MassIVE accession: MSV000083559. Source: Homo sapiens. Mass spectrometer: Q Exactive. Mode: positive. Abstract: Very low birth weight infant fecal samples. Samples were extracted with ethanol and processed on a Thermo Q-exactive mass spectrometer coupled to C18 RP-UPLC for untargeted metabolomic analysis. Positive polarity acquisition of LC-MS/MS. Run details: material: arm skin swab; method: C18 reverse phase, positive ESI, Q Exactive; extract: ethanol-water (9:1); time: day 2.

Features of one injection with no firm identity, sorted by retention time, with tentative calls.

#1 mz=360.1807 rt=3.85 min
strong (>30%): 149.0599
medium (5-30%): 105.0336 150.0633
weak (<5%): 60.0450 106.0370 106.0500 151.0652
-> Best ion formula, uncertain: C20H26NO5+.
Peak formulas, by exact mass: 105.0336 = C7H5O+; 149.0599 = C9H9O2+

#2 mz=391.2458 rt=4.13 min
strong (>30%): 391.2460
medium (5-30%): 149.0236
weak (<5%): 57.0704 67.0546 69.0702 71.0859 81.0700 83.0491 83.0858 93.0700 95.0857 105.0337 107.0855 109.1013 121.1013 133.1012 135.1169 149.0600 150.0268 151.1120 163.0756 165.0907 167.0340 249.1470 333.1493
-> Likely formula C21H36O5 ([M+Na]+, ion C21H36NaO5+). A better scan would help confirm this.
Peak formulas, by exact mass: 57.0704 = C4H9+; 71.0859 = C5H11+; 95.0857 = C7H11+; 105.0337 = C7H5O+; 109.1013 = C8H13+; 133.1012 = C10H13+; 149.0236 = C8H5O3+; 149.0600 = C9H9O2+; 163.0756 = C10H11O2+; 167.0340 = C8H7O4+; 391.2460 = precursor

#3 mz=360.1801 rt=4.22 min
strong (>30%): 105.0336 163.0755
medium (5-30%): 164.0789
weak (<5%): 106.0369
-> [M+NH4]+ of C20H22O5; best candidate, uncertain: Di(propylene glycol) dibenzoate, CC(COCC(C)OC(=O)c1ccccc1)OC(=O)c1ccccc1. Class: Benzene and substituted derivatives.
Peak formulas, by exact mass: 105.0336 = C7H5O+; 163.0755 = C10H11O2+
Ranked candidates for C20H22O5 [M+NH4]+: Di(propylene glycol) dibenzoate, CC(COCC(C)OC(=O)c1ccccc1)OC(=O)c1ccccc1, p=0.63; 2-(2-benzoyloxypropoxy)propyl benzoate, CC(COC(=O)c1ccccc1)OCC(C)OC(=O)c1ccccc1, p=0.14; 2-(1-benzoyloxypropan-2-yloxy)propyl benzoate, CC(COC(=O)c1ccccc1)OC(C)COC(=O)c1ccccc1, p=0.06; 3-(3-benzoyloxypropoxy)propyl benzoate, O=C(OCCCOCCCOC(=O)c1ccccc1)c1ccccc1, p=0.04; none of these, p=0.13

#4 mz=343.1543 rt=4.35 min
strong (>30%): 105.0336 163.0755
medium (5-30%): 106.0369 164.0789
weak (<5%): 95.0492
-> [M+H]+ of C20H22O5; best candidate, uncertain: Di(propylene glycol) dibenzoate, CC(COCC(C)OC(=O)c1ccccc1)OC(=O)c1ccccc1. Class: Benzene and substituted derivatives.
Peak formulas, by exact mass: 105.0336 = C7H5O+; 163.0755 = C10H11O2+
Ranked candidates for C20H22O5 [M+H]+: Di(propylene glycol) dibenzoate, CC(COCC(C)OC(=O)c1ccccc1)OC(=O)c1ccccc1, p=0.61; 2-(2-benzoyloxypropoxy)propyl benzoate, CC(COC(=O)c1ccccc1)OCC(C)OC(=O)c1ccccc1, p=0.11; 3-(3-benzoyloxypropoxy)propyl benzoate, O=C(OCCCOCCCOC(=O)c1ccccc1)c1ccccc1, p=0.10; 2-(1-benzoyloxypropan-2-yloxy)propyl benzoate, CC(COC(=O)c1ccccc1)OC(C)COC(=O)c1ccccc1, p=0.09; none of these, p=0.09

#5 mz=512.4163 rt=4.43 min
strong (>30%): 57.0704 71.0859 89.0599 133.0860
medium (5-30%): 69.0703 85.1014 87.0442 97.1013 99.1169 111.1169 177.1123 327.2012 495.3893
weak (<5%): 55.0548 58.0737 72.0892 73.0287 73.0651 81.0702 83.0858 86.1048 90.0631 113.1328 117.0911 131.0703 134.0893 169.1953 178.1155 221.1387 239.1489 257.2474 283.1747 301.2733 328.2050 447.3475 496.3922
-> Tentatively Dodecylheptaglycol, CCCCCCCCCCCCOCCOCCOCCOCCOCCOCCOCCO or a related isomer (C26H54O8, [M+NH4]+). Class: Organooxygen compounds.
Peak formulas, by exact mass: 57.0704 = C4H9+; 69.0703 = C5H9+; 71.0859 = C5H11+; 73.0651 = C4H9O+; 83.0858 = C6H11+; 85.1014 = C6H13+; 87.0442 = C4H7O2+; 89.0599 = C4H9O2+; 97.1013 = C7H13+; 99.1169 = C7H15+; 111.1169 = C8H15+; 117.0911 = C6H13O2+; 133.0860 = C6H13O3+; 177.1123 = C8H17O4+; 327.2012 = C14H31O8+; 495.3893 = C26H55O8+
Ranked candidates for C26H54O8 [M+NH4]+: Dodecylheptaglycol, CCCCCCCCCCCCOCCOCCOCCOCCOCCOCCOCCO, p=0.54; none of these, p=0.46

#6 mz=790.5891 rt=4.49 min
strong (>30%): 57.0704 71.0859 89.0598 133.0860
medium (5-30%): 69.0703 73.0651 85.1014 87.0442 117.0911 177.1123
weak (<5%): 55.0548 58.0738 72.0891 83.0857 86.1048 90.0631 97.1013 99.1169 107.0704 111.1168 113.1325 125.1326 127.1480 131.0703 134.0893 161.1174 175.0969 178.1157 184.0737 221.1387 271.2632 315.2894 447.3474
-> Likely formula C39H80O14 ([M+NH4]+, ion C39H84NO14+). Class: Organooxygen compounds.
Peak formulas, by exact mass: 57.0704 = C4H9+; 69.0703 = C5H9+; 71.0859 = C5H11+; 73.0651 = C4H9O+; 85.1014 = C6H13+; 87.0442 = C4H7O2+; 89.0598 = C4H9O2+; 111.1168 = C8H15+; 117.0911 = C6H13O2+; 131.0703 = C6H11O3+; 133.0860 = C6H13O3+; 177.1123 = C8H17O4+
Ranked candidates for C39H80O14 [M+NH4]+: CCCCCCCCCCCCCOCCOCCOCCOCCOCCOCCOCCOCCOCCOCCOCCOCCOCCO, p=0.26; CC(C)CCCCCCCCCCOCCOCCOCCOCCOCCOCCOCCOCCOCCOCCOCCOCCOCCO, p=0.05; none of these, p=0.69

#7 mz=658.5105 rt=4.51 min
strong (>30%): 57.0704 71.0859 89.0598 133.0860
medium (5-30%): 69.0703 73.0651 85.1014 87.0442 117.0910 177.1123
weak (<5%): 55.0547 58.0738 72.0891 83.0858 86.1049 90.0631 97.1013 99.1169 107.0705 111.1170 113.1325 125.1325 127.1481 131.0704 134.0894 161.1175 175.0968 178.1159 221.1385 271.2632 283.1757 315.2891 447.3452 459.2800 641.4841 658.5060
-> Tentatively C13-Alcohol-10-ethoxylate, CCCCCCCCCCCCCOCCOCCOCCOCCOCCOCCOCCOCCOCCOCCO or a related isomer (C33H68O11, [M+NH4]+). Class: Organooxygen compounds.
Peak formulas, by exact mass: 57.0704 = C4H9+; 69.0703 = C5H9+; 71.0859 = C5H11+; 73.0651 = C4H9O+; 85.1014 = C6H13+; 87.0442 = C4H7O2+; 89.0598 = C4H9O2+; 99.1169 = C7H15+; 111.1170 = C8H15+; 117.0910 = C6H13O2+; 133.0860 = C6H13O3+; 177.1123 = C8H17O4+; 221.1385 = C10H21O5+; 658.5060 = precursor
Ranked candidates for C33H68O11 [M+NH4]+: C13-Alcohol-10-ethoxylate, CCCCCCCCCCCCCOCCOCCOCCOCCOCCOCCOCCOCCOCCOCCO, p=0.38; CC(C)CCCCCCCCCCOCCOCCOCCOCCOCCOCCOCCOCCOCCOCCO, p=0.04; none of these, p=0.58

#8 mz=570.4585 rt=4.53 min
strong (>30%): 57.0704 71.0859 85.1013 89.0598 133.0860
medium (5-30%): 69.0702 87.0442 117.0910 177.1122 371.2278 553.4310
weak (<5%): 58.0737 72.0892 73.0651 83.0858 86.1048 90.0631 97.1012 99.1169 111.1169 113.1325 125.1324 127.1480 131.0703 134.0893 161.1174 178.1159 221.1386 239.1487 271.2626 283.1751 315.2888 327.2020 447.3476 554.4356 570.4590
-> Tentatively CCCCCCCCCCCCCOCCOCCOCCOCCOCCOCCOCCOCCO or a related isomer (C29H60O9, [M+NH4]+). Class: Organooxygen compounds.
Peak formulas, by exact mass: 57.0704 = C4H9+; 69.0702 = C5H9+; 71.0859 = C5H11+; 73.0651 = C4H9O+; 85.1013 = C6H13+; 87.0442 = C4H7O2+; 89.0598 = C4H9O2+; 99.1169 = C7H15+; 111.1169 = C8H15+; 113.1325 = C8H17+; 117.0910 = C6H13O2+; 133.0860 = C6H13O3+; 177.1122 = C8H17O4+; 221.1386 = C10H21O5+; 371.2278 = C16H35O9+; 553.4310 = C29H61O9+; 570.4590 = precursor
Ranked candidates for C29H60O9 [M+NH4]+: CCCCCCCCCCCCCOCCOCCOCCOCCOCCOCCOCCOCCO, p=0.41; CC(C)CCCCCCCCCCOCCOCCOCCOCCOCCOCCOCCOCCO, p=0.10; none of these, p=0.49

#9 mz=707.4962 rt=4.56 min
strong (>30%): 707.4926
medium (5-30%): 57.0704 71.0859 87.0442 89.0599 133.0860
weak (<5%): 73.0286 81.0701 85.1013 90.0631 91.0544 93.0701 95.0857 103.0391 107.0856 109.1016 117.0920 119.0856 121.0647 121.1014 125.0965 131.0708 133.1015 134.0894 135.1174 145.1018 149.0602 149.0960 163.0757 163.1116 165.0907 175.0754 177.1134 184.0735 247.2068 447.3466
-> Likely formula C35H72O12 ([M+Na]+, ion C35H72NaO12+). Another ion of the same compound would help confirm this.
Peak formulas, by exact mass: 57.0704 = C4H9+; 71.0859 = C5H11+; 73.0286 = C3H5O2+; 81.0701 = C6H9+; 85.1013 = C6H13+; 87.0442 = C4H7O2+; 89.0599 = C4H9O2+; 91.0544 = C7H7+; 93.0701 = C7H9+; 95.0857 = C7H11+; 103.0391 = C4H7O3+; 107.0856 = C8H11+; 109.1016 = C8H13+; 117.0920 = C6H13O2+; 119.0856 = C9H11+; 121.0647 = C8H9O+; 121.1014 = C9H13+; 125.0965 = C8H13O+; 131.0708 = C6H11O3+; 133.0860 = C6H13O3+; 133.1015 = C10H13+; 135.1174 = C10H15+; 145.1018 = C11H13+; 149.0602 = C9H9O2+; 149.0960 = C10H13O+; 163.0757 = C10H11O2+; 163.1116 = C11H15O+; 165.0907 = C10H13O2+; 175.0754 = C11H11O2+; 184.0735 = C9H12O4+•; 247.2068 = C17H27O+; 707.4926 = precursor

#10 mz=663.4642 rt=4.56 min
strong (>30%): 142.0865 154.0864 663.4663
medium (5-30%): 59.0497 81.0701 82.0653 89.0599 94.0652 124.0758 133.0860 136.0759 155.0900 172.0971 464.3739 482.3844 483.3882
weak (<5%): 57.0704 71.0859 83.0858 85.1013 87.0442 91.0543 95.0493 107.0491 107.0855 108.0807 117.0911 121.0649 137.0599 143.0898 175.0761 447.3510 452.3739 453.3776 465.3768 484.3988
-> Composition C33H68NaO11+; not identified further. Another ion of the same compound would help confirm this. Much of the strong signal is not assigned to this ion.

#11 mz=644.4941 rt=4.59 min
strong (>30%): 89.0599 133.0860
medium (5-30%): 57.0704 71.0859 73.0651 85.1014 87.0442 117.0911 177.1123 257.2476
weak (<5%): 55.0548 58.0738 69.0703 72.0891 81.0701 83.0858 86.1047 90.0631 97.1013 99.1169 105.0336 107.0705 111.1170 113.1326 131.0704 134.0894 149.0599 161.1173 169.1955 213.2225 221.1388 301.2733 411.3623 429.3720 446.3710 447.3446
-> Tentatively CCCCCCCCCCCCOCCOCCOCCOCCOCCOCCOCCOCCOCCOCCO or a related isomer (C32H66O11, [M+NH4]+). Class: Organooxygen compounds.
Peak formulas, by exact mass: 57.0704 = C4H9+; 71.0859 = C5H11+; 73.0651 = C4H9O+; 85.1014 = C6H13+; 87.0442 = C4H7O2+; 89.0599 = C4H9O2+; 117.0911 = C6H13O2+; 133.0860 = C6H13O3+; 177.1123 = C8H17O4+; 257.2476 = C16H33O2+
Ranked candidates for C32H66O11 [M+NH4]+: CCCCCCCCCCCCOCCOCCOCCOCCOCCOCCOCCOCCOCCOCCO, p=0.54; none of these, p=0.46

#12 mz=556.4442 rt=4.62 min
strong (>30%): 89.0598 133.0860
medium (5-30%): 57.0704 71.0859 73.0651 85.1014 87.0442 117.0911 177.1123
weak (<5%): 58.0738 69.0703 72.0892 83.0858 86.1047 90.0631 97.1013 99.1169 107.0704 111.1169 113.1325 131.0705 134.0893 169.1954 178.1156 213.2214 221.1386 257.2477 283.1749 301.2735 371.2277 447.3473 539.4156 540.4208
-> [M+NH4]+ of C28H58O9; probably Octaethylene glycol monododecyl ether, CCCCCCCCCCCCOCCOCCOCCOCCOCCOCCOCCOCCO or a near isomer. Class: Organooxygen compounds.
Peak formulas, by exact mass: 57.0704 = C4H9+; 71.0859 = C5H11+; 73.0651 = C4H9O+; 85.1014 = C6H13+; 87.0442 = C4H7O2+; 89.0598 = C4H9O2+; 97.1013 = C7H13+; 117.0911 = C6H13O2+; 133.0860 = C6H13O3+; 177.1123 = C8H17O4+; 257.2477 = C16H33O2+
Ranked candidates for C28H58O9 [M+NH4]+: Octaethylene glycol monododecyl ether, CCCCCCCCCCCCOCCOCCOCCOCCOCCOCCOCCOCCO, p=0.74; none of these, p=0.26

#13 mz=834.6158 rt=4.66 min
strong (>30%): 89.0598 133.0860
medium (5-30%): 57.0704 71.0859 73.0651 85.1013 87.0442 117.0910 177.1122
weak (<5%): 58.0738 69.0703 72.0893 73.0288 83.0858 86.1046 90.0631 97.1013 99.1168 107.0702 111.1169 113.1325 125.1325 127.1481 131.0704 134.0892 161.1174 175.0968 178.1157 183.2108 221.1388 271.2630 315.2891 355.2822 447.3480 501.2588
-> Likely formula C41H84O15 ([M+NH4]+, ion C41H88NO15+). Class: Organooxygen compounds.
Peak formulas, by exact mass: 57.0704 = C4H9+; 71.0859 = C5H11+; 73.0651 = C4H9O+; 85.1013 = C6H13+; 87.0442 = C4H7O2+; 89.0598 = C4H9O2+; 117.0910 = C6H13O2+; 133.0860 = C6H13O3+; 177.1122 = C8H17O4+
Ranked candidates for C41H84O15 [M+NH4]+: CCCCCCCCCCCCCOCCOCCOCCOCCOCCOCCOCCOCCOCCOCCOCCOCCOCCOCCO, p=0.28; CC(C)CCCCCCCCCCOCCOCCOCCOCCOCCOCCOCCOCCOCCOCCOCCOCCOCCOCCO, p=0.06; none of these, p=0.66

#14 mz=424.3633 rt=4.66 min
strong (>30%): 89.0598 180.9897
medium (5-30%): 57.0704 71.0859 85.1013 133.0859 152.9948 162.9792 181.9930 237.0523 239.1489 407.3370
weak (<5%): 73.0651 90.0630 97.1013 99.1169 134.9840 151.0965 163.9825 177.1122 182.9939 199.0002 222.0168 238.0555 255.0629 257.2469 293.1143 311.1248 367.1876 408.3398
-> Best ion formula, uncertain: C22H50NO6+. Much of the strong signal is not assigned to this ion.

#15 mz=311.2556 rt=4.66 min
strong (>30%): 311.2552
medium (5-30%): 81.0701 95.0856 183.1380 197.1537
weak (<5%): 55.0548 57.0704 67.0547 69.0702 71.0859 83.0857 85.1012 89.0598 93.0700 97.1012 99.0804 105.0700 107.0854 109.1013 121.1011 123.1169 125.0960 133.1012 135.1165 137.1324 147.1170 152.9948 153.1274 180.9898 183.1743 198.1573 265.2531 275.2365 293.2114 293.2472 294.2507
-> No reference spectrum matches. No confident formula. Fragments with one fitting formula: 109.1013 C8H13+, 107.0854 C8H11+, 105.0700 C8H9+, 97.1012 C7H13+, 95.0856 C7H11+, 93.0700 C7H9+, 89.0598 C4H9O2+, 85.1012 C6H13+, 83.0857 C6H11+, 81.0701 C6H9+, 71.0859 C5H11+, 69.0702 C5H9+, 67.0547 C5H7+, 57.0704 C4H9+, 55.0548 C4H7+.

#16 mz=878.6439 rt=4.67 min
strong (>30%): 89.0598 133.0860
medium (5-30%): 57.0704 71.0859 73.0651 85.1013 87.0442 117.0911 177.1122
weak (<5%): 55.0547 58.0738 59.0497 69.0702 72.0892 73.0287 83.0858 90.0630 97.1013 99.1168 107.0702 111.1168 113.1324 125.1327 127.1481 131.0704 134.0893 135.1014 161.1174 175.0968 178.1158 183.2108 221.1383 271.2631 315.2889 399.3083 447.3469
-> Tentatively CCCCCCCCCCCCCOCCOCCOCCOCCOCCOCCOCCOCCOCCOCCOCCOCCOCCOCCOCCO or a related isomer (C43H88O16, [M+NH4]+). Class: Organooxygen compounds.
Peak formulas, by exact mass: 57.0704 = C4H9+; 71.0859 = C5H11+; 73.0651 = C4H9O+; 85.1013 = C6H13+; 87.0442 = C4H7O2+; 89.0598 = C4H9O2+; 117.0911 = C6H13O2+; 131.0704 = C6H11O3+; 133.0860 = C6H13O3+; 177.1122 = C8H17O4+
Ranked candidates for C43H88O16 [M+NH4]+: CCCCCCCCCCCCCOCCOCCOCCOCCOCCOCCOCCOCCOCCOCCOCCOCCOCCOCCOCCO, p=0.28; CC(C)CCCCCCCCCCOCCOCCOCCOCCOCCOCCOCCOCCOCCOCCOCCOCCOCCOCCOCCO, p=0.07; none of these, p=0.65
